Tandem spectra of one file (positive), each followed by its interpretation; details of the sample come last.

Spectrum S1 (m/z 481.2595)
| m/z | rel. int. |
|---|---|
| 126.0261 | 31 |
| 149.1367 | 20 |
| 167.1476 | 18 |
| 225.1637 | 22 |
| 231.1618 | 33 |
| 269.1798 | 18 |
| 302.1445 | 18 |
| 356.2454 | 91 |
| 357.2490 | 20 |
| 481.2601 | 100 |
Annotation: C21H41N2O8S+; most likely C21H40N2O8S as [M+H]+. No structure assigned. Likely class: Fatty Acyls. This scan alone may not settle the call. Confidence 0.89. RT = 3.8 min.
Candidates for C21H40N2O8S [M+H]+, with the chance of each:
  C[N+](C)(C)CC(CC(=O)[O-])OC(=O)CCCCCCCCCCC(=O)NCCS(=O)(=O)O (in silico): 0.18
  none of these: 0.82
Peaks:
  126.0261 = C5H6N2S+•
  225.1637 = C17H21+
  231.1618 = C12H23O4+
  269.1798 = C18H23NO+•
  302.1445 = C14H24NO4S+
  356.2454 = C19H34NO5+
  481.2601 = C21H41N2O8S+ precursor

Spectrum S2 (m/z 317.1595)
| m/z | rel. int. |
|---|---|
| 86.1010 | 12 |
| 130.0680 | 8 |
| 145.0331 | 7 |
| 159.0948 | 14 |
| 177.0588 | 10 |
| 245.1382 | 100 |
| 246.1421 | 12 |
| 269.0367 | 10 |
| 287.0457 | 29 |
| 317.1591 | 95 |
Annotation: Tentative composition C14H22N4NaO3+. Confidence 0.59. RT = 3.5 min.
Peaks:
  245.1382 = C11H18N4NaO+
  317.1591 = C14H22N4NaO3+ precursor

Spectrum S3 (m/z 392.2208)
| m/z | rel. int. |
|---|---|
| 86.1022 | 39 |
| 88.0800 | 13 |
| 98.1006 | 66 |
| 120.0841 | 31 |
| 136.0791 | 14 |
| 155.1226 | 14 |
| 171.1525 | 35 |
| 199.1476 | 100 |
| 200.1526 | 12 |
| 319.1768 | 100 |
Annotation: Tentative composition C20H30N3O5+. This scan alone may not settle the call. RT = 3.5 min

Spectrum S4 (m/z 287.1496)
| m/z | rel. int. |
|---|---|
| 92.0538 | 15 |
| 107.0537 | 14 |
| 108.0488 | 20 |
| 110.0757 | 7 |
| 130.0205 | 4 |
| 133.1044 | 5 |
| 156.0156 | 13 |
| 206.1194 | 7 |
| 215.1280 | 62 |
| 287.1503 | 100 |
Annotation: Tentative composition C12H24NaO6+. This scan alone may not settle the call. RT = 3.6 min

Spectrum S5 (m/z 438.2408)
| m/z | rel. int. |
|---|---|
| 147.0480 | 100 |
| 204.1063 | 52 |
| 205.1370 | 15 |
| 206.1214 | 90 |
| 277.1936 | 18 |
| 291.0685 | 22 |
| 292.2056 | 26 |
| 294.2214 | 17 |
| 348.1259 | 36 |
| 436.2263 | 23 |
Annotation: Tentative composition C25H32N3O4+. Much of the strong signal is not assigned to this ion. RT = 3.6 min

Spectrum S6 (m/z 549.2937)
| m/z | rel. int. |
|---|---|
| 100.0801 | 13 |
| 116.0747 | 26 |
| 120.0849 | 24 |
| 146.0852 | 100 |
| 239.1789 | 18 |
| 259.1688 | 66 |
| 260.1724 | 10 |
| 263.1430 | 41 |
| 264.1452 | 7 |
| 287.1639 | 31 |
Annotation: Tentative composition C27H41N4O8+. Confidence 0.63. RT = 3.8 min.
Peaks:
  146.0852 = C9H10N2+•
  239.1789 = C18H23+

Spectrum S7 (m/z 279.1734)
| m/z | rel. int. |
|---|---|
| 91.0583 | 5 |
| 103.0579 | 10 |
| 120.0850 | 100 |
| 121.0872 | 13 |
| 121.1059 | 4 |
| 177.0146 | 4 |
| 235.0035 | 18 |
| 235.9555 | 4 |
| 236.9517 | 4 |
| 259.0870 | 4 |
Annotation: Composition C15H23N2O3+; not identified further. This scan alone may not settle the call. Much of the strong signal is not assigned to this ion. RT = 3.9 min

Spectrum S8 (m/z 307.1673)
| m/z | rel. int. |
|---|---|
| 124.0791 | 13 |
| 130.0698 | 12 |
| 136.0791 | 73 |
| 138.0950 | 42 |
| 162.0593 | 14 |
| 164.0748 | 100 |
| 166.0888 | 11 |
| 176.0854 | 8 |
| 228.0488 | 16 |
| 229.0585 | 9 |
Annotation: Composition C16H23N2O4+; not identified further. This scan alone may not settle the call. Much of the strong signal is not assigned to this ion. RT = 3.7 min

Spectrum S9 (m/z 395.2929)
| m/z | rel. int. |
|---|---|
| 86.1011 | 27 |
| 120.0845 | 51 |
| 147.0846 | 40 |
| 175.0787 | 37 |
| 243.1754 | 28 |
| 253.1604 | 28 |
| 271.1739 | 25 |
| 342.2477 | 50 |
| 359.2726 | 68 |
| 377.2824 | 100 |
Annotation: C22H39N2O4+; most likely C22H38N2O4 as [M+H]+. No structure assigned. Much of the strong signal is not assigned to this ion. RT = 4.0 min

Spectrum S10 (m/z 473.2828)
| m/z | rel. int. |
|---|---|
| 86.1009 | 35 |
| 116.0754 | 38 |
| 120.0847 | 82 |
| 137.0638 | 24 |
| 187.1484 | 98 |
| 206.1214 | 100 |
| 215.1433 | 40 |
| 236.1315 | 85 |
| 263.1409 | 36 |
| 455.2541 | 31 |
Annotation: C22H41N4O5S+; most likely C22H40N4O5S as [M+H]+. No structure assigned. This scan alone may not settle the call. Confidence 0.80. RT = 3.8 min.
Peaks:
  120.0847 = C5H14NS+
  137.0638 = C5H13O2S+
  187.1484 = C14H19+
  206.1214 = C9H20NO2S+
  215.1433 = C15H19O+
  236.1315 = C10H22NO3S+
  263.1409 = C14H19N2O3+

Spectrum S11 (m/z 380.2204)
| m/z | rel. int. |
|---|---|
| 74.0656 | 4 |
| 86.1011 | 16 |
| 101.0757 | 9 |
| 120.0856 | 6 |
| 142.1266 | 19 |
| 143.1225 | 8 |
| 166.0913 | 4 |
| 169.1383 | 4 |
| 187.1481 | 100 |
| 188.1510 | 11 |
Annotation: C19H30N3O5+; most likely C19H29N3O5 as [M+H]+. No structure assigned. Confidence 0.92. RT = 3.4 min.
Candidates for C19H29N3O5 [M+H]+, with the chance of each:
  Thr-Leu-Phe, CC(C)CC(NC(=O)C(N)C(C)O)C(=O)NC(Cc1ccccc1)C(=O)O: 0.12
  Thr-Ile-Phe, CCC(C)C(NC(=O)C(N)C(C)O)C(=O)NC(Cc1ccccc1)C(=O)O: 0.11
  none of these: 0.77
Peaks:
  187.1481 = C14H19+

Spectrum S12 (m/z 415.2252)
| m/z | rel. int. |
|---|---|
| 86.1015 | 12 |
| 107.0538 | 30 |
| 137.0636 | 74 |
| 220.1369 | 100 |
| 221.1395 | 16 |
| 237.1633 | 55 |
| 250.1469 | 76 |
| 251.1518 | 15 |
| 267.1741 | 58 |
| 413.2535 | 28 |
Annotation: Composition C23H31N2O5+; not identified further. This scan alone may not settle the call. Much of the strong signal is not assigned to this ion. RT = 3.9 min

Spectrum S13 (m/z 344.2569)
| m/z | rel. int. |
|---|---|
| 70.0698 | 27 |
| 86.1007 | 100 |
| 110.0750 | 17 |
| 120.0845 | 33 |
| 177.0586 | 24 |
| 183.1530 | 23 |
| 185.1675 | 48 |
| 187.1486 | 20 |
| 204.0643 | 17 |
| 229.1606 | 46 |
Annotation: Tentative composition C17H34N3O4+. Much of the strong signal is not assigned to this ion. RT = 3.5 min

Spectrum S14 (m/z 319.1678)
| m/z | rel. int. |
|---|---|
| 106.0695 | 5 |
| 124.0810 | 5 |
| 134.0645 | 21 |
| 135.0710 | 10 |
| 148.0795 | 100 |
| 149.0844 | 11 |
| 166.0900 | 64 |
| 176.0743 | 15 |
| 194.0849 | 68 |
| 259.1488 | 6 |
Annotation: Tentative composition C17H23N2O4+. This scan alone may not settle the call. Much of the strong signal is not assigned to this ion. RT = 4.0 min

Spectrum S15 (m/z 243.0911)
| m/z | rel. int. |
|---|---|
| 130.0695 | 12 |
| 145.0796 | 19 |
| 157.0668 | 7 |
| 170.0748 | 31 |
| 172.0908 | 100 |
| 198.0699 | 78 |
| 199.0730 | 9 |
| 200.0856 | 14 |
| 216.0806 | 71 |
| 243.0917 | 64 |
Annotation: Composition C17H11N2+; not identified further. May be an in-source fragment. Much of the strong signal is not assigned to this ion. RT = 3.8 min

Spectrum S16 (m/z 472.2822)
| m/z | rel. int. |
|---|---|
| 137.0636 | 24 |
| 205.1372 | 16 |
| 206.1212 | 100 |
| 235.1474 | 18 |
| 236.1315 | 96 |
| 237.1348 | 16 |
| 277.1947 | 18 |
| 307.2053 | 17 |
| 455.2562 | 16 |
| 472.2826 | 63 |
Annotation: C26H38N3O5+; most likely C26H37N3O5 as [M+H]+. No structure assigned. Likely class: Phenols. Confidence 0.93. RT = 3.5 min.
Candidates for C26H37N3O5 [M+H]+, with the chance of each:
  COc1cc(CCC(=O)NCCCN(CCCCN)C(=O)CCc2ccc(O)cc2)ccc1O (in silico): 0.12
  COc1cc(CCC(=O)N(CCCCN)CCCNC(=O)CCc2ccc(O)cc2)ccc1O (in silico): 0.05
  none of these: 0.83
Peaks:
  235.1474 = C18H19+
  236.1315 = C16H16N2+•
  277.1947 = C21H25+
  455.2562 = C26H35N2O5+
  472.2826 = C26H38N3O5+ precursor

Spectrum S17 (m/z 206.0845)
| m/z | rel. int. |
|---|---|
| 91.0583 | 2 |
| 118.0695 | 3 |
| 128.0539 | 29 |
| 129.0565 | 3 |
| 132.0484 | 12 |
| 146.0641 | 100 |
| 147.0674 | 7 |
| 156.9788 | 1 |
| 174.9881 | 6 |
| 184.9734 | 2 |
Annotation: Tentative composition C11H12NO3+. Much of the strong signal is not assigned to this ion. RT = 3.7 min

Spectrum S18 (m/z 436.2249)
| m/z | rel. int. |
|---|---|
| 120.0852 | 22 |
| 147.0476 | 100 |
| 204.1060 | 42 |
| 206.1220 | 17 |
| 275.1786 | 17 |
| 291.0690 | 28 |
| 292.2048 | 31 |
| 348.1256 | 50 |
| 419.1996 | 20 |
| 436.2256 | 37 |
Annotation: Tentative composition C25H30N3O4+. This scan alone may not settle the call. Much of the strong signal is not assigned to this ion. RT = 3.7 min

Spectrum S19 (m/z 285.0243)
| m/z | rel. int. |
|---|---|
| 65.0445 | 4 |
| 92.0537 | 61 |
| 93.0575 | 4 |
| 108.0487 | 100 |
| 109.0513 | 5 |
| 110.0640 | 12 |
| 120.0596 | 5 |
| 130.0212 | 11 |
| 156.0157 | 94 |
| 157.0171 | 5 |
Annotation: [M+H]+ of C10H9ClN4O2S, probably Sulfachloropyridazine, Nc1ccc(S(=O)(=O)Nc2ccc(Cl)nn2)cc1. RT = 3.4 min

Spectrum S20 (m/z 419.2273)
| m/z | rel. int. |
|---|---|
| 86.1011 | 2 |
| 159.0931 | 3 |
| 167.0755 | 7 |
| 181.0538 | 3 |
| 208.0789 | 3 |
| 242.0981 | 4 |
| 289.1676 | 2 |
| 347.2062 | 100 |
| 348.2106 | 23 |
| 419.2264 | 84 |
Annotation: C18H36NaO9+; most likely C18H36O9 as [M+Na]+. No structure assigned. Likely class: Carboxylic acids and derivatives. Confidence 0.87. RT = 4.0 min.
Candidates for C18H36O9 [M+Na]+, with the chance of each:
  CCCOCCOCCOCCOCCOCCOCCOCCC(=O)O: 0.06
  O=C(O)CCOCCCOCCCOCCCOCCCOCC(O)CO (in silico): 0.04
  CC(C)OCCOCCOCCOCCOCCOCCOCCC(=O)O: 0.04
  COCCOCCOCCOCCOCCCOCCCOCCC(=O)O (in silico): 0.03
  none of these: 0.83

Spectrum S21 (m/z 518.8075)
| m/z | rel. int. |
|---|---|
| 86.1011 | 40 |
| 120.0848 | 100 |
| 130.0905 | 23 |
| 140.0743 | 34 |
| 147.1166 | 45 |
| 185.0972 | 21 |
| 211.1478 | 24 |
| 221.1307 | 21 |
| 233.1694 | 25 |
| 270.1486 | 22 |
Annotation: No annotation. RT = 3.8 min

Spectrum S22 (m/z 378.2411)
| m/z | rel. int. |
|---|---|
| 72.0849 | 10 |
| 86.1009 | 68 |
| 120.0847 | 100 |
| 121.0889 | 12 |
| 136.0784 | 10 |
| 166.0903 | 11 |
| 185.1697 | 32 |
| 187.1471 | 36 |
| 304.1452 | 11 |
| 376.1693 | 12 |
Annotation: Tentative composition C20H32N3O4+. Much of the strong signal is not assigned to this ion. RT = 3.7 min

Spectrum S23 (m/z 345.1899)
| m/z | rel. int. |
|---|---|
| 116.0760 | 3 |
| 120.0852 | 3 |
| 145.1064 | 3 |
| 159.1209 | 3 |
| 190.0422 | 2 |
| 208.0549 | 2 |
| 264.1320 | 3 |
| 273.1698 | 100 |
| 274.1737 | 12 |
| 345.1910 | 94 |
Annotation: Tentative composition C21H29O2S+. This scan alone may not settle the call. Confidence 0.72. RT = 4.0 min.
Candidates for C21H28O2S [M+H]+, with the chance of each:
  CC(=O)C1CCC2C3CC4SCC5(CCC(=O)C=C45)C3CCC12C: 0.25
  CC(=O)C1CCC2C3CC4=C5CC(=O)CCC5(CS4)C3CCC12C: 0.05
  none of these: 0.70
Peaks:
  273.1698 = C18H25S+
  345.1910 = C21H29O2S+ precursor

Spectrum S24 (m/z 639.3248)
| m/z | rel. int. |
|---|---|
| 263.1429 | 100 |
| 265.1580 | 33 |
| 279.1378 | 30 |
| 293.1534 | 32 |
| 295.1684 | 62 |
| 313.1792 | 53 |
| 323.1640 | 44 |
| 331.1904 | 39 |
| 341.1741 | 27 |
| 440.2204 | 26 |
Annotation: Tentative composition C30H47N4O11+. Confidence 0.64. RT = 3.6 min.
Candidates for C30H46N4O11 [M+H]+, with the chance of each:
  CC(C)CC(NC(=O)C(NCC(=O)C(O)C(O)C(O)CO)C(C)O)C(=O)NC(Cc1ccccc1)C(=O)N1CCCC1C(=O)O (in silico): 0.14
  none of these: 0.86

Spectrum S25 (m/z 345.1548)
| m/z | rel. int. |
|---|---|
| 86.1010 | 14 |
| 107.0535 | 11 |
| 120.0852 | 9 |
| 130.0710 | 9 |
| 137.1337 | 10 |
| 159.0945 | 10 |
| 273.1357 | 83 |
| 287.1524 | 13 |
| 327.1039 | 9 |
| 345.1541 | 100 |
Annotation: Unassigned. RT = 3.9 min

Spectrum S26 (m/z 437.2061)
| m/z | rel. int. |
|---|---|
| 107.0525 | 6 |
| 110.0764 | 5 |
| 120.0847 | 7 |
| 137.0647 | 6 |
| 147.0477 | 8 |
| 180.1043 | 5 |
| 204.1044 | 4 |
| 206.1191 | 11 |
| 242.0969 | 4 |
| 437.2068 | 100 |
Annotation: Tentative composition C23H30N2NaO5+. Another ion of the same compound would help confirm this. RT = 3.9 min

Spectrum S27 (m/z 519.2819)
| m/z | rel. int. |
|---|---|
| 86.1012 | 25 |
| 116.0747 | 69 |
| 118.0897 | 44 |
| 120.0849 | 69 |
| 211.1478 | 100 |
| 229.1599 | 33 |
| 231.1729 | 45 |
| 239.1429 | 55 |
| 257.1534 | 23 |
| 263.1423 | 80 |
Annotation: C26H39N4O7+; most likely C26H38N4O7 as [M+H]+. No structure assigned. Likely class: Carboxylic acids and derivatives. Confidence 0.89. RT = 3.7 min.
Peaks:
  211.1478 = C16H19+
  229.1599 = C16H21O+
  231.1729 = C11H23N2O3+

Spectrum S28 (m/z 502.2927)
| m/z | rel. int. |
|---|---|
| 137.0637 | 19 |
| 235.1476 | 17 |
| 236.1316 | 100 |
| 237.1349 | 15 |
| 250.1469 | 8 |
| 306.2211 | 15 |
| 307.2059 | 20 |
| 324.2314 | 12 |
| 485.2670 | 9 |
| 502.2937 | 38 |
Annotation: Tentative composition C27H40N3O6+. Confidence 0.60. RT = 3.5 min.
Candidates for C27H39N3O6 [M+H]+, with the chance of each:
  COc1cc(CCC(=O)NCCCN(CCCCN)C(=O)CCc2ccc(O)c(OC)c2)ccc1O (in silico): 0.09
  COc1cc(CCC(=O)NCCCCNCCCNC(=O)CCc2ccc(O)c(OC)c2)ccc1O (in silico): 0.04
  none of these: 0.87
Peaks:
  235.1476 = C18H19+
  236.1316 = C16H16N2+•
  307.2059 = C22H27O+
  485.2670 = C27H37N2O6+
  502.2937 = C27H40N3O6+ precursor

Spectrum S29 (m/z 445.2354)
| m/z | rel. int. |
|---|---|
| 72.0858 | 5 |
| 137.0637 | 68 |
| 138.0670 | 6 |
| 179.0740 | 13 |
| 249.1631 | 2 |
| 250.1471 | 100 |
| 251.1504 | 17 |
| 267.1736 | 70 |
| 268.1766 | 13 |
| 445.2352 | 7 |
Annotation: Tentatively JBIR-94, COc1cc(CCC(=O)NCCCCNC(=O)CCc2ccc(O)c(OC)c2)ccc1O (C24H32N2O6, [M+H]+). Likely class: Phenols. Confidence 0.69. RT = 3.9 min.
Candidates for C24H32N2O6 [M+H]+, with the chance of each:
  JBIR-94, COc1cc(CCC(=O)NCCCCNC(=O)CCc2ccc(O)c(OC)c2)ccc1O: 0.69
  none of these: 0.31
Peaks:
  179.0740 = C13H9N+•
  250.1471 = C17H18N2+•
  267.1736 = C19H23O+
  445.2352 = C24H33N2O6+ precursor

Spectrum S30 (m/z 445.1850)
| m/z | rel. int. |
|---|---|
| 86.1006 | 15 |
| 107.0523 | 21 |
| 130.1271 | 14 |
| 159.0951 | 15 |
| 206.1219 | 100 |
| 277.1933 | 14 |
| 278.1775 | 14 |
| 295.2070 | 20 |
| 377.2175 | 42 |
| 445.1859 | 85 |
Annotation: Not annotated. RT = 3.9 min

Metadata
Source: Mus musculus
Mass spectrometer: impact
Health: Chagas disease (infected)
Treatment: Trypanosoma cruzi infection (CL+Luc)
Infection phase: post
Extract: 50% methanol
Latitude and longitude as deposited: 32.84 N, 117.26 W
Material: feces
Time: day 17 post-infection
Method: LC-MS C18 positive ESI, maXis Impact
Tags: Chagas, fecal, Trypanosoma cruzi
